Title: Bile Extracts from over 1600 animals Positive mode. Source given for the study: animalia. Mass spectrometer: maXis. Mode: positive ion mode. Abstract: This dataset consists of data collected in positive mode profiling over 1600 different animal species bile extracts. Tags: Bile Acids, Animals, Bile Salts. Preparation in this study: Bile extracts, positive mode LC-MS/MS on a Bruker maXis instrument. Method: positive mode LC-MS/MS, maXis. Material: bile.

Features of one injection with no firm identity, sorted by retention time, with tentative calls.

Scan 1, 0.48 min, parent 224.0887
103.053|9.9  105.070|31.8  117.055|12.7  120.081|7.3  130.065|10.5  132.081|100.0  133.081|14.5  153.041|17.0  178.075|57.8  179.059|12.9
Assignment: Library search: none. No confident formula.

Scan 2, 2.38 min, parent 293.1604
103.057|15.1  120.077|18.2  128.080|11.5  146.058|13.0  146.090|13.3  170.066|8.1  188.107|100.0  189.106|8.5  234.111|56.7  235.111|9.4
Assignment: C14H21N4O3+; most likely C14H20N4O3 as [M+H]+. No structure assigned. Class: Carboxylic acids and derivatives.
Structure candidates for C14H20N4O3 [M+H]+, most likely first: N=C(N)NCCCC(=O)NC(Cc1ccccc1)C(=O)O (in silico) (0.16); none of these (0.84)
Peak formulas, by exact mass: 120.077 = C3H10N3O2+ (C11H11NO lost); 128.080 = C5H10N3O+ (C9H11NO2 lost); 188.107 = C12H14NO+ (C2H7N3O2 lost); 234.111 = C13H16NO3+ (CH5N3 lost)

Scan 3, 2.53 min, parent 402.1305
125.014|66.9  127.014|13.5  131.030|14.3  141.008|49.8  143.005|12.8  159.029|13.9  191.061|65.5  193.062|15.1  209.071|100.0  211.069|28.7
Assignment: Best ion formula, uncertain: C18H25ClNO7+.
Peak formulas, by exact mass: 125.014 = C7H6Cl+; 127.014 = C3H8ClO3+; 141.008 = C7H6ClO+; 159.029 = C6H7O5+; 191.061 = C12H12Cl+; 209.071 = C12H14ClO+ (C6H11NO6 lost)

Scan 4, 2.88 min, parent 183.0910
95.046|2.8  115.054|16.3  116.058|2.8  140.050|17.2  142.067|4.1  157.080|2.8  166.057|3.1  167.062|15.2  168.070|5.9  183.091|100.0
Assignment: C12H11N2+; most likely C12H10N2 as [M+H]+. No structure assigned.

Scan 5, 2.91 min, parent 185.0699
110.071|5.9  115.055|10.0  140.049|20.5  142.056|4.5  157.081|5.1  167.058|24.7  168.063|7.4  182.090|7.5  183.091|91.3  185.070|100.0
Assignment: Best ion formula, uncertain: C11H9N2O+.

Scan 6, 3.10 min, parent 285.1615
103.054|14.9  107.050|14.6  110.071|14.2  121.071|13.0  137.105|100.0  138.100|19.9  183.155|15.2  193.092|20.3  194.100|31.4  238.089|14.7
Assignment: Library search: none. Candidate ion formulas, none certain: C14H25N2O2S+ (score 0.10, explains 60%). Losses from the precursor: C3H9NO2 to 194.100. Fragments with one fitting formula: 103.054 C8H7+.

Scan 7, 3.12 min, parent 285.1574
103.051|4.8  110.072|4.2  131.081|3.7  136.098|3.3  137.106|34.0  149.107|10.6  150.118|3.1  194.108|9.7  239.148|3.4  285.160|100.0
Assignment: Tentatively tropicamide, CCN(Cc1ccncc1)C(=O)C(CO)c1ccccc1 (C17H20N2O2, [M+H]+). This scan alone may not settle the call.
Structure candidates for C17H20N2O2 [M+H]+, most likely first: tropicamide, CCN(Cc1ccncc1)C(=O)C(CO)c1ccccc1 (0.53); none of these (0.47)
Peak formulas, by exact mass: 131.081 = C5H11N2O2+ (C12H10 lost); 137.106 = C8H13N2+ (C9H8O2 lost); 149.107 = C9H13N2+ (C8H8O2 lost); 285.160 = C17H21N2O2+ (precursor)

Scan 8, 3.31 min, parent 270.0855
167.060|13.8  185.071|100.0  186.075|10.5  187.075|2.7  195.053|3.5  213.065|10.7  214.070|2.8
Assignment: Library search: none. Candidate ion formulas, none certain: C14H12N3O3+ (score 0.20, explains 67%).
